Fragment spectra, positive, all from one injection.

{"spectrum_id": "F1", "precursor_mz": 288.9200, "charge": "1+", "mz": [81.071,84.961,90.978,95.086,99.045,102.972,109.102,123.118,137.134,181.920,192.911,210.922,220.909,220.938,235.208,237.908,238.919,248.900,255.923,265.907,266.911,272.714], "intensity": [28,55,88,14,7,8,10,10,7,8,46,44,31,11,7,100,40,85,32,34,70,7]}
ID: Reads as inorganic or metal-containing ion. Elutes at 0.6 min.

{"spectrum_id": "F2", "precursor_mz": 155.1068, "charge": "1+", "mz": [79.054,81.070,83.086,85.029,85.065,86.097,90.948,93.070,95.049,95.086,97.065,109.065,109.101,111.080,113.964,126.956,130.982,131.974,137.096,139.075,144.966,155.108], "intensity": [10,50,12,9,11,8,27,25,12,58,27,12,43,22,100,16,9,66,9,11,14,14], "ion": ["C6H7+ loss of C3H8O2","C6H9+ loss of C3H6O2","C6H11+ loss of C3H4O2","C4H5O2+ loss of C5H10","C5H9O+ loss of C4H6O","","","C7H9+ loss of C2H6O2","C6H7O+ loss of C3H8O","C7H11+ loss of C2H4O2","C6H9O+ loss of C3H6O","C7H9O+ loss of C2H6O","C8H13+ loss of CH2O2","C7H11O+ loss of C2H4O","","","","","C9H13O+ loss of H2O","C8H11O2+ loss of CH4","","precursor"]}
ID: Ion C9H15O2+, likely [M+H]+ of C9H14O2; structure open. Elutes at 0.7 min.
Ranked candidates for C9H14O2 [M+H]+: 4-Oxo-2-nonenal, CCCCCC(=O)C=CC=O, p=0.12; 5-pentyl-3H-furan-2-one, CCCCCC1=CCC(=O)O1, p=0.10; 2-propan-2-ylcyclohexane-1,4-dione, CC(C)C1CC(=O)CCC1=O, p=0.03; other, p=0.75

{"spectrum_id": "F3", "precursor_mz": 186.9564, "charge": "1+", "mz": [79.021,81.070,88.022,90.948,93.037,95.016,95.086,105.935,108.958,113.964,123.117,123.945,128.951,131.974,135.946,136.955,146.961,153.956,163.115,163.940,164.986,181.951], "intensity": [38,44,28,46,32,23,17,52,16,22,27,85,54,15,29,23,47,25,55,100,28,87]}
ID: Reads as inorganic or metal-containing ion. This scan alone may not settle the call. Elutes at 0.7 min.

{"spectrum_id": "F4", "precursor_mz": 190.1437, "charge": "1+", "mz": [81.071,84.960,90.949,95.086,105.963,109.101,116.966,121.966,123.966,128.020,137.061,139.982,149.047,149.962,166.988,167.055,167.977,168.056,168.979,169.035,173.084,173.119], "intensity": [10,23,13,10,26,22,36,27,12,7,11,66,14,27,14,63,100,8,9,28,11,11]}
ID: Ion C9H20NO3+, likely [M+NH4]+ of C9H16O3; structure open. Some main peaks are unassigned, so the spectrum may be mixed. Elutes at 0.7 min.

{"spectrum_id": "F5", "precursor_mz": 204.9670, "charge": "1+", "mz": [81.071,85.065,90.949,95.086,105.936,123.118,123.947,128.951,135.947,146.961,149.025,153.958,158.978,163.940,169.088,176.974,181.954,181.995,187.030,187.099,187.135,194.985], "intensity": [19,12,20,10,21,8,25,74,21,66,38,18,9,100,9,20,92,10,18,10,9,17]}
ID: Reads as inorganic or metal-containing ion. Elutes at 0.8 min.

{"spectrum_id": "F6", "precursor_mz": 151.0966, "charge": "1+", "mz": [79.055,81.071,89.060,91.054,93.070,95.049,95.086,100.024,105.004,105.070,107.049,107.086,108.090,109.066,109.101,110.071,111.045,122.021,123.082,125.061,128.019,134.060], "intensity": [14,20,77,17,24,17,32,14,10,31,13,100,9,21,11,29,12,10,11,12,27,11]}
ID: Composition C6H15O4+; not identified further. This scan alone may not settle the call. Some main peaks are unassigned, so the spectrum may be mixed. Elutes at 0.8 min.

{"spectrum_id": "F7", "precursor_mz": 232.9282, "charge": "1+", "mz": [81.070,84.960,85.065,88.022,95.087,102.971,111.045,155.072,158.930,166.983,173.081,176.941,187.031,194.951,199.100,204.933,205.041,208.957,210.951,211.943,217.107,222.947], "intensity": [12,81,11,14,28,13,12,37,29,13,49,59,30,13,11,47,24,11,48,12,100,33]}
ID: Reads as inorganic or metal-containing ion. Elutes at 0.8 min.

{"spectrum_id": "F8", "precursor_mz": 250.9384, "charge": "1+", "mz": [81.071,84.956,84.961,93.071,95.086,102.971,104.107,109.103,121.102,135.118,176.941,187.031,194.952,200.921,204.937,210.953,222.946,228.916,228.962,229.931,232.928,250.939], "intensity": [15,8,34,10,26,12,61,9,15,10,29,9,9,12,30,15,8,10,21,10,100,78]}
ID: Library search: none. Formula: undetermined. Precursor loses H2O to 232.928. Elutes at 0.9 min.

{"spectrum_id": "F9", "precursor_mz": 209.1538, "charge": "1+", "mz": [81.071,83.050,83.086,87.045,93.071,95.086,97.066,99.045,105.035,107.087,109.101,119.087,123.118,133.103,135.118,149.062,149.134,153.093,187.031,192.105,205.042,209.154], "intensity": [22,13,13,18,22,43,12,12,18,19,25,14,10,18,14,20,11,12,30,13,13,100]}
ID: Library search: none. Formula: undetermined. Precursor loses C4H8 to 153.093. Low-mass fragments fit 123.118 C9H15+, 109.101 C8H13+, 107.087 C8H11+, 99.045 C5H7O2+, 97.066 C6H9O+, 95.086 C7H11+, 93.071 C7H9+, 87.045 C4H7O2+, 83.086 C6H11+, 83.050 C5H7O+, 81.071 C6H9+. Elutes at 0.9 min.

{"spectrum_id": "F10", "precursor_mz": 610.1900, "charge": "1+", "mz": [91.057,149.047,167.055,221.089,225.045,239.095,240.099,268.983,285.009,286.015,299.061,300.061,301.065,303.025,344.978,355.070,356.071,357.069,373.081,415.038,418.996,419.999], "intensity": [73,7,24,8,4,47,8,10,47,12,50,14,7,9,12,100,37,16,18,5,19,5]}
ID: Reads as siloxane background ion. Elutes at 1.0 min.

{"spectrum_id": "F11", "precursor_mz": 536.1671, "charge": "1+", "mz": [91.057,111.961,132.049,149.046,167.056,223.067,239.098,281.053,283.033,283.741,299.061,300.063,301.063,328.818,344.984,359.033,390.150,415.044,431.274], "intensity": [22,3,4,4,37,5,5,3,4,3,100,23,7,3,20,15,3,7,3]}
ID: Reads as siloxane background ion. Elutes at 1.1 min.

{"spectrum_id": "F12", "precursor_mz": 277.1800, "charge": "1+", "mz": [80.949,84.960,95.086,149.023,157.051,161.098,165.056,167.035,179.108,203.109,213.926,215.904,221.121,235.169,235.916,236.175,237.911,253.883,255.919,261.189,272.955,277.180], "intensity": [6,2,3,100,4,6,3,2,4,2,11,2,10,29,2,4,7,6,2,7,2,43], "ion": ["","","","C8H5O3+","","","","","","","","","","C15H23O2+ loss of C2H2O","","","","","","","","precursor"]}
ID: Tentative composition C17H25O3+. Elutes at 1.1 min.

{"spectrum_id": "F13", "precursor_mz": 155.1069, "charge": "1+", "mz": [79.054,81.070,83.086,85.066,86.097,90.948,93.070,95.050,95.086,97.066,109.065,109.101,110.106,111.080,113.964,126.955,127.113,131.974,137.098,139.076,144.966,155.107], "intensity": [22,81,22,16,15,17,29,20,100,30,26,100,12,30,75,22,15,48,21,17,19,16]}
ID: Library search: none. Formula: undetermined. Precursor loses CH2O2 to 109.101, C2H6O to 109.065, C2H4O2 to 95.086. Low-mass fragments fit 127.113 C8H15O+, 109.101 C8H13+, 97.066 C6H9O+, 95.086 C7H11+, 95.050 C6H7O+, 93.070 C7H9+, 86.097 C5H12N+, 85.066 C5H9O+, 83.086 C6H11+, 81.070 C6H9+, 79.054 C6H7+. Elutes at 1.2 min.

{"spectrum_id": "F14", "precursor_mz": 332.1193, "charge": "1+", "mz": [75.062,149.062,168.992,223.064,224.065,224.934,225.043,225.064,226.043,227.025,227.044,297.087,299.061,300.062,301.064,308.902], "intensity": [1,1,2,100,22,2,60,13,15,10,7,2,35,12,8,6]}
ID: Reads as siloxane background ion. Elutes at 1.2 min.

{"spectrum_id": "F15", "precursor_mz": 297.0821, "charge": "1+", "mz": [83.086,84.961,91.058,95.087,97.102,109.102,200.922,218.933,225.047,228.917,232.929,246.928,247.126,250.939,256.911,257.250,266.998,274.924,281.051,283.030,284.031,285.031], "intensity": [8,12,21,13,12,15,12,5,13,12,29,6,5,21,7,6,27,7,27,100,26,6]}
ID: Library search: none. Formula: undetermined. Low-mass fragments fit 109.102 C8H13+, 97.102 C7H13+, 95.087 C7H11+, 83.086 C6H11+. Elutes at 1.3 min.

{"spectrum_id": "F16", "precursor_mz": 227.2001, "charge": "1+", "mz": [81.070,83.086,85.066,90.977,93.070,95.086,97.066,97.101,107.087,109.101,121.101,128.951,135.118,146.962,149.135,163.940,181.951,186.959,187.031,191.182,205.042,209.157], "intensity": [71,66,25,31,34,100,19,37,27,76,33,37,36,32,21,82,50,35,40,20,25,21], "ion": ["C6H9+","C6H11+","C5H9O+","","C7H9+","C7H11+","C6H9O+","C7H13+","C8H11+","C8H13+","C9H13+","","","","","","","","","","",""]}
ID: Ion C14H27O2+, likely [M+H]+ of C14H26O2; structure open. Elutes at 1.3 min.

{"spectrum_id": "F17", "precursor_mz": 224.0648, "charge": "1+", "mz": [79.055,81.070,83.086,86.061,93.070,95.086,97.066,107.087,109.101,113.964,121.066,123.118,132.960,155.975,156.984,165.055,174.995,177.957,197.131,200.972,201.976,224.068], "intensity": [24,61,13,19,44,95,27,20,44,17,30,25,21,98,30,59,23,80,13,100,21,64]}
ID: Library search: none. Formula: undetermined. Low-mass fragments fit 86.061 C4H8NO+. Elutes at 1.5 min.

{"spectrum_id": "F18", "precursor_mz": 277.1799, "charge": "1+", "mz": [80.949,84.961,90.977,95.086,121.102,149.023,157.052,161.098,165.056,179.109,203.109,213.926,221.120,227.921,235.169,236.176,236.943,237.912,253.885,255.920,261.187,277.180], "intensity": [7,3,3,2,2,100,3,8,3,8,3,7,7,2,33,8,2,11,7,2,3,38], "ion": ["","","","","","C8H5O3+","","","","","","","","","C15H23O2+ loss of C2H2O","","","","","","","precursor"]}
ID: Tentative composition C17H25O3+. Elutes at 1.5 min.

{"spectrum_id": "F19", "precursor_mz": 217.1065, "charge": "1+", "mz": [81.071,83.050,83.087,85.065,95.049,95.086,109.103,111.045,123.118,129.056,130.033,141.000,147.118,155.070,172.955,173.081,176.974,177.958,190.966,194.943,212.956,217.106], "intensity": [21,6,15,7,36,25,17,39,7,7,7,35,7,59,19,51,14,13,7,54,7,100], "ion": ["C6H9+","C5H7O+","C6H11+","C5H9O+","C6H7O+","C7H11+","C8H13+","C6H7O2+","","C6H9O3+ loss of C4H8O2","","","","C8H11O3+ loss of C2H6O2","","C8H13O4+ loss of C2H4O","","","","","","precursor"]}
ID: [M+H]+ of C10H16O5; best candidate, uncertain: Lactone G (AA-DEG), O=C1CCCCC(=O)OCCOCCO1. This scan alone may not settle the call. Elutes at 1.6 min.
Ranked candidates for C10H16O5 [M+H]+: Lactone G (AA-DEG), O=C1CCCCC(=O)OCCOCCO1, p=0.58; other, p=0.42

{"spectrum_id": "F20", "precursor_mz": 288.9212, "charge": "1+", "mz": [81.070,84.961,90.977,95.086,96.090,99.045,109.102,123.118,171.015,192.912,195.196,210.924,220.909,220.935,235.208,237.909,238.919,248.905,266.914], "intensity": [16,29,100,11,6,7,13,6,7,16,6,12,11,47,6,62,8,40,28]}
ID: Reads as inorganic or metal-containing ion. Elutes at 1.6 min.

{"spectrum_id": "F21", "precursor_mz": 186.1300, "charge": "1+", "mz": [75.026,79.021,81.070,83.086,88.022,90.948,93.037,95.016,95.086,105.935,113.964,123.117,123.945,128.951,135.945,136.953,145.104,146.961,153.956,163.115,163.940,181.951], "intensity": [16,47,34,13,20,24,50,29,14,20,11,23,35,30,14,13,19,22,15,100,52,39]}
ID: Tentative composition C10H20NS+. Some main peaks are unassigned, so the spectrum may be mixed. Elutes at 1.7 min.

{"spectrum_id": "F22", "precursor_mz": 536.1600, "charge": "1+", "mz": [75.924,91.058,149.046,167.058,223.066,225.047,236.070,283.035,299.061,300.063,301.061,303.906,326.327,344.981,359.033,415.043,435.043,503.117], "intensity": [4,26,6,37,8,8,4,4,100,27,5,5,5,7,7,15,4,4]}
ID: Reads as siloxane background ion. Elutes at 1.8 min.

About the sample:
MS platform: Q Exactive
Preparation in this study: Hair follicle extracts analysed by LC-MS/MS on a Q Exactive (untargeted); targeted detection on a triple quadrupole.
Run details: run type: standard
Study: hair follicles propimycin detection
